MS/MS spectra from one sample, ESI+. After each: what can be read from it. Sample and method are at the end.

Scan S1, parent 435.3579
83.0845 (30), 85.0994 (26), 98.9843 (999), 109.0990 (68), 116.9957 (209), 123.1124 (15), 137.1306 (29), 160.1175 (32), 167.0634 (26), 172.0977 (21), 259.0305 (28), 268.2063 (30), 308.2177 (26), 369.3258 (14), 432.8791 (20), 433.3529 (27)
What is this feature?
[M+H]+ of C24H51O4P; best candidate, uncertain: Tris(2-ethylhexyl)phosphate, CCCCC(CC)COP(=O)(OCC(CC)CCCC)OCC(CC)CCCC. Likely class: Organic phosphoric acids and derivatives. A better scan would help confirm this. RT = 10.0 min.
Peak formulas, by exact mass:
98.9843 = H4O4P+
Chance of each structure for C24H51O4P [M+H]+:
0.52 Tris(2-ethylhexyl)phosphate, CCCCC(CC)COP(=O)(OCC(CC)CCCC)OCC(CC)CCCC
0.12 trioctyl phosphate, CCCCCCCCOP(=O)(OCCCCCCCC)OCCCCCCCC
0.05 tris(6-methylheptan-2-yl) phosphate, CC(C)CCCC(C)OP(=O)(OC(C)CCCC(C)C)OC(C)CCCC(C)C
0.04 trioctan-4-yl phosphate, CCCCC(CCC)OP(=O)(OC(CCC)CCCC)OC(CCC)CCCC
0.04 tris(5-methylheptyl) phosphate, CCC(C)CCCCOP(=O)(OCCCCC(C)CC)OCCCCC(C)CC
0.23 something else

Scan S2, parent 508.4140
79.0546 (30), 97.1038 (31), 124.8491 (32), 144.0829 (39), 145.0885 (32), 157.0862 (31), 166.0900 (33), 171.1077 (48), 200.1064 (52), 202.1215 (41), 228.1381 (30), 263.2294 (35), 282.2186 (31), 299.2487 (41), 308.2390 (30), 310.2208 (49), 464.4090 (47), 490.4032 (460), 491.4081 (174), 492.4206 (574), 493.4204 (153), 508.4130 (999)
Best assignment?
Ion formula probably C34H54NO2+. RT = 12.0 min

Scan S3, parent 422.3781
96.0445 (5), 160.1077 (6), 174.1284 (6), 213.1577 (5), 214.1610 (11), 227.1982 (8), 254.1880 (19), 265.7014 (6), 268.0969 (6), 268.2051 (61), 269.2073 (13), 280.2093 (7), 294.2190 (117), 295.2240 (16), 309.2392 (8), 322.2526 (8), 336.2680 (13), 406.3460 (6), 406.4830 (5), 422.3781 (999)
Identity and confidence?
Tentative formulas, best first: C30H48N+ (score 0.73, explains 51%). If right, neutral C30H47N, [M+H]+. Under C30H48N+: peaks explained: 406.3460 C29H44N+, 336.2680 C24H34N+, 322.2526 C23H32N+, 294.2190 C21H28N+, 268.2051 C19H26N+, 254.1880 C18H24N+, 174.1284 C12H16N+. RT = 12.0 min

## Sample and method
Species: Homo sapiens
MS platform: maXis
Method: RP C18 LC-MS/MS positive, maXis qTOF
Extract: 90% ethanol
Material: feces (swab extract)
Project: AMG 500 antibiotics 09222016
